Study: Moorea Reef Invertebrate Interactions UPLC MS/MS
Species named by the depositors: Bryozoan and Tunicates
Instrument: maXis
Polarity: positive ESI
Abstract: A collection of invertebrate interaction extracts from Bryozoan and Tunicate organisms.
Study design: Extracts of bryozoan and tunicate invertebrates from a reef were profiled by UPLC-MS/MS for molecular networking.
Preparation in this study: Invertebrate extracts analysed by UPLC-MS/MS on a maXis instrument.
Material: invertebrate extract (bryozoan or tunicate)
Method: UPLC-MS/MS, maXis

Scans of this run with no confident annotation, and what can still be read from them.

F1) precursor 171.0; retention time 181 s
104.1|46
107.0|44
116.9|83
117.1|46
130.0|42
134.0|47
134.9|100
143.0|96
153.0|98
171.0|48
Reads as inorganic or metal-containing ion. Confidence 0.65.

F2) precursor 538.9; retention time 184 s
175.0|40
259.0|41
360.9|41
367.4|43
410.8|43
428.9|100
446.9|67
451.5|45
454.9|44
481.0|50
Reads as inorganic or metal-containing ion. Confidence 0.65.

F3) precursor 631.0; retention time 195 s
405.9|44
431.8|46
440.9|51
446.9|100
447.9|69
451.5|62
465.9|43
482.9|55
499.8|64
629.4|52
Reads as inorganic or metal-containing ion. Confidence 0.65.
